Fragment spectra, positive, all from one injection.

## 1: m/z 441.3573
(81.070,84)[C6H9+] (95.085,148)[C7H11+] (99.044,798)[C5H7O2+] (126.091,97) (153.090,999)[C9H13O2+]
(159.065,317)[C7H11O4+] (167.106,159)[C10H15O2+] (181.085,701)[C10H13O3+] (199.096,223)[C10H15O4+] (265.253,101)[C18H33O+ loss of C8H16O4]
(275.200,153) (352.113,96) (381.300,118)[C23H41O4+ loss of C3H8O] (385.231,130)
Which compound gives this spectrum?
Ion formula probably C26H49O5+. (p = 0.70). Retention 1097 s.

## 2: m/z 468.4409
(62.060,100)[C2H8NO+] (83.085,46)[C6H11+] (85.064,51)[C5H9O+] (89.059,78) (90.055,84)[C3H8NO2+]
(104.107,142)[C5H14NO+] (109.101,47)[C8H13+] (133.086,83) (169.064,45) (184.073,185)
(311.294,359)[C20H39O2+ loss of C9H19NO] (328.321,205)[C20H42NO2+ loss of C9H16O] (368.352,947)[C23H46NO2+ loss of C6H12O] (468.441,999)[precursor]
Identity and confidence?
[M+H]+ of C29H57NO3; probably CCCCCCCCCCCCCCCCCC(=O)OCCN1C(C)(C)CC(O)CC1(C)C or a near isomer. (p = 0.70). Retention 1096 s.
Candidates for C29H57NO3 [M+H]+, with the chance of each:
  CCCCCCCCCCCCCCCCCC(=O)OCCN1C(C)(C)CC(O)CC1(C)C: 0.70
  none of these: 0.30

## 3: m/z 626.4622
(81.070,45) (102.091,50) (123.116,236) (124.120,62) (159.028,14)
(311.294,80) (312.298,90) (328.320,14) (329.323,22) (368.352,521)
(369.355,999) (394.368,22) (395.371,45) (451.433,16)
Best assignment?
Low-mass fragments fit 123.116 C9H15+, 102.091 C5H12NO+. Retention 1130 s.

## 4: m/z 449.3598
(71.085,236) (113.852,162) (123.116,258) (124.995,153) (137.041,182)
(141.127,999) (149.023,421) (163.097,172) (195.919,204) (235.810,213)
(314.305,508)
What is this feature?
The ion is C26H50NaO4+. This ion alone may not settle the call. Retention 1122 s.

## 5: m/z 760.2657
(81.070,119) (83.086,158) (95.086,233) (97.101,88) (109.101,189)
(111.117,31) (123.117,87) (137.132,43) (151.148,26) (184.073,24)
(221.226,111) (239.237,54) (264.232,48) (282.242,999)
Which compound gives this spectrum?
Low-mass fragments fit 123.117 C9H15+, 109.101 C8H13+, 97.101 C7H13+, 95.086 C7H11+, 83.086 C6H11+, 81.070 C6H9+. Retention 1101 s.

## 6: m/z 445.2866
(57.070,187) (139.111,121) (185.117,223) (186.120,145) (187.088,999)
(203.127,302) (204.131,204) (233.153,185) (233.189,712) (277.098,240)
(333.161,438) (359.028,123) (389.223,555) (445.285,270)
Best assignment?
Formula candidates: C27H42O3P+ 0.20. Mass differences fit C4H8 to 389.223. Low-mass fragments fit 139.111 C9H15O+, 57.070 C4H9+. Retention 1128 s.

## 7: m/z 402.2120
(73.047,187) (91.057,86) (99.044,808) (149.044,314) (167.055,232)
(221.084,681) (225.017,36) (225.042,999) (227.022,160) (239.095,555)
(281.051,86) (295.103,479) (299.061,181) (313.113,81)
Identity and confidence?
Likely siloxane background ion. (p = 0.95). Retention 1123 s.

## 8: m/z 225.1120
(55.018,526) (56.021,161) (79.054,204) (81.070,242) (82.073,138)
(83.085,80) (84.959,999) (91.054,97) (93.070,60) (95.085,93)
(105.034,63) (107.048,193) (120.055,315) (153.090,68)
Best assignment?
The ion is C12H17O4+. A better scan would help confirm this. Some main peaks are unassigned, so the spectrum may be mixed. Retention 1103 s.

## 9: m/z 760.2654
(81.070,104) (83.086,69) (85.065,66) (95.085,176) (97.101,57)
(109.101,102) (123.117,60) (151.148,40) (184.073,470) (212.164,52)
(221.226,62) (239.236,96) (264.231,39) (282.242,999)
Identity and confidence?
Low-mass fragments fit 123.117 C9H15+, 109.101 C8H13+, 97.101 C7H13+, 95.085 C7H11+, 85.065 C5H9O+, 83.086 C6H11+, 81.070 C6H9+. Retention 1127 s.

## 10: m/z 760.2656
(83.085,258)[C6H11+] (85.101,82)[C6H13+] (95.085,102)[C7H11+] (97.101,233)[C7H13+] (111.116,108)[C8H15+]
(140.106,74) (240.268,282)[C16H34N+] (266.247,943)[C17H32NO+] (282.242,82)[C17H32NO2+] (283.246,212)
(284.250,210)[C21H32+•] (490.045,999)[C17H16NO16+] (534.034,607)[C18H16NO18+] (744.268,211)
Best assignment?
Ion formula probably C33H46NO19+. A better scan would help confirm this. (p = 0.64). Retention 1103 s.

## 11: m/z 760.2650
(81.069,115)[C6H9+] (83.085,69)[C6H11+] (95.085,146)[C7H11+] (96.088,53) (97.101,112)[C7H13+]
(109.101,162)[C8H13+] (110.104,57) (123.116,73)[C9H15+] (184.073,91) (221.226,72)[C16H29+]
(222.229,79) (240.240,78) (282.242,641)[C17H32NO2+] (283.246,999)
Which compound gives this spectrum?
Ion formula probably C33H46NO19+. A better scan would help confirm this. (p = 0.83). Retention 1117 s.

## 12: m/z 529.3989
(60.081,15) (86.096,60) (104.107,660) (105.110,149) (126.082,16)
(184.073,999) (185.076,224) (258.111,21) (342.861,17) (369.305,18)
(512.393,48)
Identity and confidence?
Low-mass fragments fit 104.107 C5H14NO+, 86.096 C5H12N+. Often a marker: 104.107 (choline); isomers are possible. Retention 1117 s.

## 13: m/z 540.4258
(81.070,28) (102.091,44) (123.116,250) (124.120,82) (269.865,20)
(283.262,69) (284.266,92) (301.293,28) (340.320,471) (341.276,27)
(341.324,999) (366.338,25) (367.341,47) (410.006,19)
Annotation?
Ion formula probably C31H58NO6+. A better scan would help confirm this. Retention 1121 s.

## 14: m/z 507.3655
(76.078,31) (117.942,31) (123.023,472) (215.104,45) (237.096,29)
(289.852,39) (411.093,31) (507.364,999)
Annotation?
Ion formula probably C28H52NaO6+. Retention 1116 s.

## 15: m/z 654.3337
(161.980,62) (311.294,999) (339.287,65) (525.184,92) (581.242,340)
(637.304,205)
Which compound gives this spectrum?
Mass differences fit NH3 to 637.304. Retention 1112 s.

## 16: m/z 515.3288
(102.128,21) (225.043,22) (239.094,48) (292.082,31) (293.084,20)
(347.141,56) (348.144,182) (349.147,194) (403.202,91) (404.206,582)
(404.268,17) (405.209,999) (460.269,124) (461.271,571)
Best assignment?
Ion formula probably C31H48O4P+. A better scan would help confirm this. Some main peaks are unassigned, so the spectrum may be mixed. Retention 1110 s.

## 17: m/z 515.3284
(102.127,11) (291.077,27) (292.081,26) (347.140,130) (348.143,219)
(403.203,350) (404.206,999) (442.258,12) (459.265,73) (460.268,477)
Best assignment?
Ion formula probably C31H48O4P+. A better scan would help confirm this. Some main peaks are unassigned, so the spectrum may be mixed. Retention 1109 s.

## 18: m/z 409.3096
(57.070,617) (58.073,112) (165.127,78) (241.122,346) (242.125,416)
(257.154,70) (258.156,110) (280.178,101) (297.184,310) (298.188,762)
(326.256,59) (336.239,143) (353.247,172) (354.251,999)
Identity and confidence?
The ion is C28H41O2+. A better scan would help confirm this. Some main peaks are unassigned, so the spectrum may be mixed. Retention 1130 s.

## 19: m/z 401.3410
(81.070,147)[C6H9+] (95.085,268)[C7H11+] (97.065,943)[C6H9O+] (109.065,165)[C7H9O+] (109.101,191)[C8H13+]
(149.096,170)[C10H13O+] (177.127,999)[C12H17O+] (207.210,143)[C15H27+ loss of C12H18O2] (215.143,145)[C15H19O+ loss of C12H26O] (257.190,169)[C18H25O+ loss of C9H20O]
(271.206,145)[C19H27O+ loss of C8H18O] (365.320,168)[C27H41+ loss of 2 H2O] (383.331,726)[C27H43O+ loss of H2O] (401.341,484)[precursor]
Identity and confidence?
Tentatively 7-alpha-hydroxy-4-cholesten-3-one, CC(C)CCCC(C)C1CCC2C3C(O)CC4=CC(=O)CCC4(C)C3CCC12C (C27H44O2, [M+H]+). Likely class: Steroids and steroid derivatives. (p = 0.52). Retention 1117 s.
Candidates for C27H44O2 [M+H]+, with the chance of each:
  7-alpha-hydroxy-4-cholesten-3-one, CC(C)CCCC(C)C1CCC2C3C(O)CC4=CC(=O)CCC4(C)C3CCC12C: 0.52
  CC(C)CCCC(C)C1CC(O)C2C3CC=C4CC(=O)CCC4(C)C3CCC12C: 0.08
  CC(C)CCCC(C)C1CCC2C3CC(O)C4=CC(=O)CCC4(C)C3CCC12C: 0.06
  CC(C)CCCC(C)C1CCC2C3CCC4=CC(=O)CCC4(C)C3C(O)CC12C: 0.05
  CC(C)CCCC(C)C1CCC2C3CCC4=CC(=O)CC(O)C4(C)C3CCC12C: 0.04
  none of these: 0.25

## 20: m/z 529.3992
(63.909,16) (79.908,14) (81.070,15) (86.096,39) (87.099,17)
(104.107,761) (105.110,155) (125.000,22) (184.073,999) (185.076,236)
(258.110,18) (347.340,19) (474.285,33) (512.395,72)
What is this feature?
Formula candidates: C32H53N2O4+ 0.28. Low-mass fragments fit 104.107 C5H14NO+. Often a marker: 104.107 (choline); isomers are possible. Retention 1104 s.

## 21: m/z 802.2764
(81.070,204)[C6H9+] (83.085,155)[C6H11+] (95.085,261)[C7H11+] (97.101,133)[C7H13+] (109.101,147)[C8H13+]
(111.116,65)[C8H15+] (123.116,106)[C9H15+] (135.117,72)[C10H15+] (137.132,65)[C10H17+] (245.227,68)
(263.237,197) (280.263,999)[C18H34NO+] (306.243,447)[C19H32NO2+] (324.253,221)[C19H34NO3+]
Identity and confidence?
Ion formula probably C35H48NO20+. A better scan would help confirm this. (p = 0.75). Retention 1100 s.

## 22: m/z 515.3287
(156.024,25) (270.799,26) (291.075,37) (347.141,215)[C19H24O4P+ loss of C12H24] (380.063,27)
(403.203,999)[C23H32O4P+ loss of C8H16] (441.256,35) (446.355,31) (451.953,28) (456.984,25)
(459.265,513)[C27H40O4P+ loss of C4H8] (515.325,121)[precursor]
Identity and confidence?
Likely formula C31H47O4P ([M+H]+, ion C31H48O4P+). (p = 0.85). Retention 1124 s.

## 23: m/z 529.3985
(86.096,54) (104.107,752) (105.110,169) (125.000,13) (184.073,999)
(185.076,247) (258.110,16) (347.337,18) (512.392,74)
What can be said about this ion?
Formula candidates: C25H58N2O7P+ 0.12. Low-mass fragments fit 104.107 C5H14NO+, 86.096 C5H12N+. Often a marker: 104.107 (choline); isomers are possible. Retention 1129 s.

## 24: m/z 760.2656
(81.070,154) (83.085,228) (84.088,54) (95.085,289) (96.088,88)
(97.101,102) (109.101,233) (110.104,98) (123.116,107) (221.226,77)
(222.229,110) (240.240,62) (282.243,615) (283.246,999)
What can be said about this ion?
Low-mass fragments fit 123.116 C9H15+, 109.101 C8H13+, 97.101 C7H13+, 95.085 C7H11+, 83.085 C6H11+, 81.070 C6H9+. Retention 1102 s.

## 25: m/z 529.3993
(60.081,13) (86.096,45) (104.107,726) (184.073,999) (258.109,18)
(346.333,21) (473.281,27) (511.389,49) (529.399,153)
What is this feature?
Formula candidates: C32H53N2O4+ 0.90. Assuming C32H53N2O4+: fragment formulas: 511.389 C32H51N2O3+, 104.107 C5H14NO+, 86.096 C5H12N+. Retention 1102 s.

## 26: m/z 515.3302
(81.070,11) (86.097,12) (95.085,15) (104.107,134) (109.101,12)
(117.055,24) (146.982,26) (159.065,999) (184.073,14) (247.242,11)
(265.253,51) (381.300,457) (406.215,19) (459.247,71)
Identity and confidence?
Ion formula probably C31H48O4P+. A better scan would help confirm this. Retention 1112 s.

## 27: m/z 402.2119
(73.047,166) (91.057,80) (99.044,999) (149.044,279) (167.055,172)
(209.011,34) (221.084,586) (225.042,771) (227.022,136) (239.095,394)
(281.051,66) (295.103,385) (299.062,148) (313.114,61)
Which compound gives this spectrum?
Likely siloxane background ion. (p = 0.95). Retention 1099 s.

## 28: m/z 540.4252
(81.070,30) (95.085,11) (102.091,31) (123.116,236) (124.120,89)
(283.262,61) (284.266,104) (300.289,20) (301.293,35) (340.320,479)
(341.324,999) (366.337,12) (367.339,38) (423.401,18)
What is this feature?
Ion formula probably C31H58NO6+. A better scan would help confirm this. Retention 1108 s.

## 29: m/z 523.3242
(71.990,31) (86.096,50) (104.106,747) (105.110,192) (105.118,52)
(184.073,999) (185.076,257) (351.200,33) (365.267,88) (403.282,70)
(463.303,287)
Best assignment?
Low-mass fragments fit 104.106 C5H14NO+, 86.096 C5H12N+. Often a marker: 104.106 (choline); isomers are possible. Retention 1103 s.

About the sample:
Source: Homo sapiens
MS platform: Orbitrap Eclipse
Study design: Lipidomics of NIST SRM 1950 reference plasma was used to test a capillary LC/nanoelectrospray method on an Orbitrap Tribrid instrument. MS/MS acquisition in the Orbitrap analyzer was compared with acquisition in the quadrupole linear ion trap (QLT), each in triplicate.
Material: plasma (NIST SRM 1950 reference material)
Project: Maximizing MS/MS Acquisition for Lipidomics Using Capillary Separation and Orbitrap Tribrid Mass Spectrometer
